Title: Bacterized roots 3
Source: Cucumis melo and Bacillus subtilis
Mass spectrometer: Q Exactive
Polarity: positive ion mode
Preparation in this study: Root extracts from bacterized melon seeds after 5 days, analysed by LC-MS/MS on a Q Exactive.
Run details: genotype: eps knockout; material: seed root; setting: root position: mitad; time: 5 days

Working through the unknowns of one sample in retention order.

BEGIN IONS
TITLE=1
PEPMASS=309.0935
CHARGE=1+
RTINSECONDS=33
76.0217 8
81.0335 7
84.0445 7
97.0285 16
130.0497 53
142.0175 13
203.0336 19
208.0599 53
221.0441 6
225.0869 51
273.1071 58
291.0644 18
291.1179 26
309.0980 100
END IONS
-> By mass alone: 130.0497 C5H8NO3+, 97.0285 C5H5O2+, 84.0445 C4H6NO+, 81.0335 C5H5O+. Formula: undetermined. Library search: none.

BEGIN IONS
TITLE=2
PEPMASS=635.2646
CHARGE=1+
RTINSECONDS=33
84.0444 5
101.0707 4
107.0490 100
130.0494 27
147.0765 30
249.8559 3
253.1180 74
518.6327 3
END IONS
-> By mass alone: 147.0765 C5H11N2O3+, 130.0494 C5H8NO3+, 107.0490 C7H7O+, 84.0444 C4H6NO+. Formula: undetermined. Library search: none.

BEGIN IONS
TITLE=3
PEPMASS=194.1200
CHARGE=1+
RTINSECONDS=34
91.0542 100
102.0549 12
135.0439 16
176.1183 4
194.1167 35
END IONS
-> Likely formula C11H15NO2 ([M+H]+, ion C11H16NO2+). Confidence 0.88.
Peaks: 194.1167: precursor; 135.0439: C8H7O2+ (loss of C3H9N); 102.0549: C4H8NO2+ (loss of C7H8); 91.0542: C7H7+ (loss of C4H9NO2)

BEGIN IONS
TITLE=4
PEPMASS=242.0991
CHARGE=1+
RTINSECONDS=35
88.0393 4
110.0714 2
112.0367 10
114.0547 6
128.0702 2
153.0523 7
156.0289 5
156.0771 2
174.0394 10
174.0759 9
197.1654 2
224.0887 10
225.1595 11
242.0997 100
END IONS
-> The ion is C9H17NNaO5+. Confidence 0.97.
Peaks: 242.0997: precursor; 224.0887: C9H15NNaO4+ (loss of H2O); 174.0759: C7H12NO4+ (loss of C2H5NaO); 153.0523: C6H10NaO3+ (loss of C3H7NO2); 128.0702: C6H10NO2+ (loss of C3H7NaO3); 114.0547: C5H8NO2+ (loss of C4H9NaO3); 112.0367: C3H7NNaO2+ (loss of C6H10O3); 88.0393: C3H6NO2+ (loss of C6H11NaO3)

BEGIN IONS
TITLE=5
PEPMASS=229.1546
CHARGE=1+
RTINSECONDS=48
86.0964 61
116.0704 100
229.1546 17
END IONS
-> Tentatively H-Ile-Pro-OH, CCC(C)C(N)C(=O)N1CCCC1C(=O)O or a related isomer (C11H20N2O3, [M+H]+). Class: Carboxylic acids and derivatives. Confidence 0.53.
Peaks: 229.1546: precursor; 116.0704: C5H10NO2+ (loss of C6H11NO); 86.0964: C5H12N+ (loss of C6H9NO3)
Structure candidates for C11H20N2O3 [M+H]+, most likely first: H-Ile-Pro-OH, CCC(C)C(N)C(=O)N1CCCC1C(=O)O (0.38); Leucylproline, CC(C)CC(N)C(=O)N1CCCC1C(=O)O (0.26); something else (0.36)

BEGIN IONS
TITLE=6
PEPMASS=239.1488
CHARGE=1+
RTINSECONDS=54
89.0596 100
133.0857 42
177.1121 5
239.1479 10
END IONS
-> [M+H]+ of C10H22O6, probably pentaethylene glycol, OCCOCCOCCOCCOCCO. Class: Organooxygen compounds. Confidence 0.90.
Peaks: 239.1479: precursor; 177.1121: C8H17O4+ (*CCOCCOCCOCCO); 133.0857: C6H13O3+ (*CCOCCOCCO); 89.0596: C4H9O2+ (*CCOCCO)
Structure candidates for C10H22O6 [M+H]+, most likely first: pentaethylene glycol, OCCOCCOCCOCCOCCO (0.90); something else (0.10)

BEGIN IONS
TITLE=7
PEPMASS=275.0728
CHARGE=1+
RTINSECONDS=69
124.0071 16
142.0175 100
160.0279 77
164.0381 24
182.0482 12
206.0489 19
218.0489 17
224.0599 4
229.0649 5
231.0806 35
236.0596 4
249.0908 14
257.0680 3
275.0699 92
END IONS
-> Likely calcium adduct ion: CaC15H13N3+. Confidence 0.51.

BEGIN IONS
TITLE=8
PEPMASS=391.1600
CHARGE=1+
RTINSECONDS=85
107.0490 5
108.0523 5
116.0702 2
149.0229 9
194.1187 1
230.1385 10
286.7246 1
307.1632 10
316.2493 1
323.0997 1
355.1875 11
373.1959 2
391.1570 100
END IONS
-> By mass alone: 116.0702 C5H10NO2+, 107.0490 C7H7O+. Formula: undetermined. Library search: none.

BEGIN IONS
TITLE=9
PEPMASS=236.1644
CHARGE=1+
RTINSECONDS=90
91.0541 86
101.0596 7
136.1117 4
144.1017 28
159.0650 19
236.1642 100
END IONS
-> Likely formula C14H22NO2 ([M]+, ion C14H22NO2+). Confidence 0.71.
Peaks: 236.1642: precursor; 144.1017: C7H14NO2+ (loss of C7H8); 136.1117: C9H14N+ (loss of C5H8O2); 101.0596: C5H9O2+ (loss of C9H13N); 91.0541: C7H7+ (loss of C7H15NO2)
Structure candidates for C14H22NO2 [M]+, most likely first: C[N+](C)(CCCCC(=O)O)Cc1ccccc1 (in silico) (0.17); something else (0.83)

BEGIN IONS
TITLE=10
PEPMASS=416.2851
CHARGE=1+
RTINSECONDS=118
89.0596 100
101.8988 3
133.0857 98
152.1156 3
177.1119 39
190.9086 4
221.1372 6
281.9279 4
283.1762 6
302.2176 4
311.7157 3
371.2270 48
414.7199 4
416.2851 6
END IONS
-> Likely formula C18H38O9 ([M+NH4]+, ion C18H42NO9+). Class: Organooxygen compounds. Confidence 0.83.
Peaks: 416.2851: precursor; 371.2270: C16H35O9+ (loss of C2H7N); 283.1762: C12H27O7+ (loss of C6H15NO2); 221.1372: C10H21O5+ (loss of C8H21NO4); 177.1119: C8H17O4+; 133.0857: C6H13O3+; 89.0596: C4H9O2+
Structure candidates for C18H38O9 [M+NH4]+, most likely first: 3,6,9,12,15,18,21,24-octaoxahexacosan-1-ol, CCOCCOCCOCCOCCOCCOCCOCCOCCO (0.41); something else (0.59)

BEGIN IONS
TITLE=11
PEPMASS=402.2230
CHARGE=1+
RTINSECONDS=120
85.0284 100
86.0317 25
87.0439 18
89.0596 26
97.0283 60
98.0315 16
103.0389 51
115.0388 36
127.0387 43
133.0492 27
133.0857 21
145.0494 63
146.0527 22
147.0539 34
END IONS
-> By mass alone: 133.0857 C6H13O3+, 127.0387 C6H7O3+, 115.0388 C5H7O3+, 103.0389 C4H7O3+, 97.0283 C5H5O2+, 89.0596 C4H9O2+, 87.0439 C4H7O2+, 85.0284 C4H5O2+. Often a marker: 133.0857 (polyethylene glycol unit), 89.0596 (polyethylene glycol unit); isomers are possible. Formula: undetermined. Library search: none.

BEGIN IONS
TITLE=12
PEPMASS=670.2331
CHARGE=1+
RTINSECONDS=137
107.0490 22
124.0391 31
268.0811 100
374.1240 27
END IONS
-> Best ion formula, uncertain: C30H40NO16+. Confidence 0.50.
Peaks: 374.1240: C19H20NO7+; 268.0811: C12H14NO6+; 124.0391: C6H6NO2+; 107.0490: C7H7O+

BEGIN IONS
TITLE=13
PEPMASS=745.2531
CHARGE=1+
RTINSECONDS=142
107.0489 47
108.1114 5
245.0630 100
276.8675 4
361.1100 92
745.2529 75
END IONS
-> Formula candidates: C31H46NaO19+ 0.59. The first would be C31H46O19 as [M+Na]+. Assuming C31H46NaO19+: fragments: 361.1100 C13H22NaO10+, 245.0630 C8H14NaO7+, 107.0489 C7H7O+. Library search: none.

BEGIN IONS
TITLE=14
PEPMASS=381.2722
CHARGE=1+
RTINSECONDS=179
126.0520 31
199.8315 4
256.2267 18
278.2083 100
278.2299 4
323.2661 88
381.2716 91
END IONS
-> Best ion formula, uncertain: C19H38N2NaO4+. Class: Carboxylic acids and derivatives. Confidence 0.63.
Peaks: 381.2716: precursor; 323.2661: C17H36N2NaO2+ (loss of C2H2O2); 278.2083: C15H29NNaO2+ (loss of C4H9NO2); 256.2267: C15H30NO2+ (loss of C4H8NNaO2); 126.0520: C4H9NNaO2+

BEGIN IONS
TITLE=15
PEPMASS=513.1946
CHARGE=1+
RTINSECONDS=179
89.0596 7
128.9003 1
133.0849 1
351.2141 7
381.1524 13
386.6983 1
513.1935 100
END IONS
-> Best ion formula, uncertain: C22H34NaO12+. This scan alone may not settle the call. Confidence 0.69.
Peaks: 513.1935: precursor; 381.1524: C17H26NaO8+ (loss of C5H8O4); 351.2141: C18H32NaO5+ (loss of C4H2O7); 133.0849: C6H13O3+; 89.0596: C4H9O2+

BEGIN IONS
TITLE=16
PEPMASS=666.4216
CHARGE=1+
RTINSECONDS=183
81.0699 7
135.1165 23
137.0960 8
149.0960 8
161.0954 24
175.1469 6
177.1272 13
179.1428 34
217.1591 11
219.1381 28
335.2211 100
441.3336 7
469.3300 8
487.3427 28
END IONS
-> Likely formula C36H56O10 ([M+NH4]+, ion C36H60NO10+). This scan alone may not settle the call. Confidence 0.82.
Peaks: 487.3427: C30H47O5+ (loss of C6H13NO5); 469.3300: C30H45O4+ (loss of C6H15NO6); 441.3336: C29H45O3+; 335.2211: C20H31O4+; 219.1381: C14H19O2+; 217.1591: C15H21O+; 179.1428: C12H19O+; 177.1272: C12H17O+; 161.0954: C11H13O+; 149.0960: C10H13O+; 137.0960: C9H13O+; 135.1165: C10H15+; 81.0699: C6H9+

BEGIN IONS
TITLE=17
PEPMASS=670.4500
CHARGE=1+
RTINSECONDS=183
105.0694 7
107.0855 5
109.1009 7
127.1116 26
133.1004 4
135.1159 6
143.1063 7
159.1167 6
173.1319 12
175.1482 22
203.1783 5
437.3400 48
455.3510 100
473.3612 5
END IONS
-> Likely formula C36H60O10 ([M+NH4]+, ion C36H64NO10+). Much of the strong signal is not assigned to this ion.

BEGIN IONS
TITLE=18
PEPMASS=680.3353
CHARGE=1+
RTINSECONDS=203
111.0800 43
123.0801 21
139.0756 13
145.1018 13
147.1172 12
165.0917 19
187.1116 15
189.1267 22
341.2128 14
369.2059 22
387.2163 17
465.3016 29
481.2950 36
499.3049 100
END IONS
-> By mass alone: 147.1172 C11H15+, 145.1018 C11H13+, 139.0756 C8H11O2+. Formula: undetermined. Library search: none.

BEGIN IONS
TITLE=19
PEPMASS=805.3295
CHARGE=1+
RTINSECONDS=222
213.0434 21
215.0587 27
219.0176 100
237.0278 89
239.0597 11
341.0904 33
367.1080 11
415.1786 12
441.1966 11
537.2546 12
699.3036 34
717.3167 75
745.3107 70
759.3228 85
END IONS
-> Neutral losses: CH2O2 to 759.3228, C2H4O2 to 745.3107. Formula: undetermined. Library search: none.

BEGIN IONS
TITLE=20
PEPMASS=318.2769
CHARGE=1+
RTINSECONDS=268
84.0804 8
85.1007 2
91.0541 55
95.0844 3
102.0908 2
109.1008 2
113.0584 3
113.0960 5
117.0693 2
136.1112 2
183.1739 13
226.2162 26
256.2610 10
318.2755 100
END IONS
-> By mass alone: 113.0960 C7H13O+, 91.0541 C7H7+, 84.0804 C5H10N+. Often a marker: 91.0541 (benzyl or tropylium); isomers are possible. Formula: undetermined. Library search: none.

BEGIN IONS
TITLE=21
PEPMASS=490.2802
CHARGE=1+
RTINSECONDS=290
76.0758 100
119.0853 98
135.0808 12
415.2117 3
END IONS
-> Formula candidates: C27H40NO7+ 0.74. Assuming C27H40NO7+: peaks explained: 135.0808 C9H11O+, 119.0853 C9H11+. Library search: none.

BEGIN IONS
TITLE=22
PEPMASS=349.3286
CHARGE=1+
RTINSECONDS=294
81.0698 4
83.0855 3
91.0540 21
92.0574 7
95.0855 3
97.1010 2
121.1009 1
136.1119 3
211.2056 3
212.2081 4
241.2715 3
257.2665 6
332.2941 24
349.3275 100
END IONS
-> Best ion formula, uncertain: C23H42NO+. What was isolated is the M+1 isotope of that ion. Confidence 0.58.

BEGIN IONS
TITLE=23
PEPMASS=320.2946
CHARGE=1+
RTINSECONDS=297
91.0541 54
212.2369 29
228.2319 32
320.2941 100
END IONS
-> Likely formula C21H38NO ([M]+, ion C21H38NO+). Class: Benzene and substituted derivatives. Confidence 0.91.
Peaks: 320.2941: precursor; 228.2319: C14H30NO+ (loss of C7H8); 212.2369: C14H30N+ (loss of C7H8O); 91.0541: C7H7+
Structure candidates for C21H38NO [M]+, most likely first: benzyl-(12-hydroxydodecyl)-dimethylazanium, C[N+](C)(CCCCCCCCCCCCO)Cc1ccccc1 (0.30); benzyl-(2-hydroxydodecyl)-dimethylazanium, CCCCCCCCCCC(O)C[N+](C)(C)Cc1ccccc1 (0.12); benzyl-(11-hydroxydodecyl)-dimethylazanium, CC(O)CCCCCCCCCC[N+](C)(C)Cc1ccccc1 (0.10); something else (0.48)

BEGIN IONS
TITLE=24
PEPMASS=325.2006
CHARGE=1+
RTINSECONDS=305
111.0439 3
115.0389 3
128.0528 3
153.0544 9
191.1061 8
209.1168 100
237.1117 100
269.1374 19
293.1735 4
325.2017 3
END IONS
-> Likely formula C18H28O5 ([M+H]+, ion C18H29O5+). Confidence 0.84.
Peaks: 325.2017: precursor; 269.1374: C14H21O5+ (loss of C4H8); 237.1117: C13H17O4+ (loss of C5H12O); 209.1168: C12H17O3+ (loss of C6H12O2); 191.1061: C12H15O2+ (loss of C6H14O3); 153.0544: C8H9O3+ (loss of C10H20O2)

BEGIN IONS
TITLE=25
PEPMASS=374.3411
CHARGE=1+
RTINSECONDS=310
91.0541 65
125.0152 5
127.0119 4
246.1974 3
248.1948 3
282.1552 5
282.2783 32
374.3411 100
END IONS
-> Likely formula C25H44NO ([M]+, ion C25H44NO+). Class: Benzene and substituted derivatives. Confidence 0.82.
Peaks: 374.3411: precursor; 282.2783: C18H36NO+ (loss of C7H8); 91.0541: C7H7+
Structure candidates for C25H44NO [M]+, most likely first: benzyl-hexadecanoyl-dimethylazanium, CCCCCCCCCCCCCCCC(=O)[N+](C)(C)Cc1ccccc1 (0.49); CC(=O)CCCCCCCCCCCCCC[N+](C)(C)Cc1ccccc1 (in silico) (0.04); something else (0.47)

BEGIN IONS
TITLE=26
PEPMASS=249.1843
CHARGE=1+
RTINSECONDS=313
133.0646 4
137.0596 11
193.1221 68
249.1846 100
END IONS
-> Tentatively 3',5'-Bis(tert-butyl)-4'-hydroxyacetophenone, CC(=O)c1cc(C(C)(C)C)c(O)c(C(C)(C)C)c1 (C16H24O2, [M+H]+). Confidence 0.59.
Peaks: 249.1846: precursor; 193.1221: C12H17O2+ (loss of C4H8); 137.0596: C8H9O2+ (loss of C8H16); 133.0646: C9H9O+ (loss of C7H16O)
Structure candidates for C16H24O2 [M+H]+, most likely first: 3',5'-Bis(tert-butyl)-4'-hydroxyacetophenone, CC(=O)c1cc(C(C)(C)C)c(O)c(C(C)(C)C)c1 (0.59); 2,5-bis(3-methylbutyl)cyclohexa-2,5-diene-1,4-dione, CC(C)CCC1=CC(=O)C(CCC(C)C)=CC1=O (0.05); 1-(3,5-dibutyl-4-hydroxyphenyl)ethanone, CCCCc1cc(C(C)=O)cc(CCCC)c1O (0.03); something else (0.33)

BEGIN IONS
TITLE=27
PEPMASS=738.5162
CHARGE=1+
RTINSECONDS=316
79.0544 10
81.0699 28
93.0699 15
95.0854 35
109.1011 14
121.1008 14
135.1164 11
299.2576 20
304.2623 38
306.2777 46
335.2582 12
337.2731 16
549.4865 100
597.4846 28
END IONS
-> By mass alone: 135.1164 C10H15+, 121.1008 C9H13+, 109.1011 C8H13+, 95.0854 C7H11+, 93.0699 C7H9+, 81.0699 C6H9+, 79.0544 C6H7+. Formula candidates: C41H72NO10+ 0.40. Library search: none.

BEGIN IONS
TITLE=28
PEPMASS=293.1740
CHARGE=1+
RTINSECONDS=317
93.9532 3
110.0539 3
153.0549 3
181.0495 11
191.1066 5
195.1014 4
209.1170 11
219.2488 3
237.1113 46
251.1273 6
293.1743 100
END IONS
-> Likely formula C17H24O4 ([M+H]+, ion C17H25O4+). Confidence 0.80.
Peaks: 293.1743: precursor; 251.1273: C14H19O4+ (loss of C3H6); 237.1113: C13H17O4+ (loss of C4H8); 209.1170: C12H17O3+ (loss of C5H8O); 195.1014: C11H15O3+ (loss of C6H10O); 191.1066: C12H15O2+ (loss of C5H10O2); 181.0495: C9H9O4+ (loss of C8H16); 153.0549: C8H9O3+ (loss of C9H16O)

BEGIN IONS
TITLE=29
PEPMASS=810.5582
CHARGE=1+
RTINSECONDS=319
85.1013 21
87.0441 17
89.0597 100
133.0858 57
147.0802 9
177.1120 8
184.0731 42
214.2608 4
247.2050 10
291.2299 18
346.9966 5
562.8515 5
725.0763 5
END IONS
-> By mass alone: 133.0858 C6H13O3+, 89.0597 C4H9O2+, 87.0441 C4H7O2+, 85.1013 C6H13+. Often a marker: 133.0858 (polyethylene glycol unit), 89.0597 (polyethylene glycol unit); isomers are possible. Formula: undetermined. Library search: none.
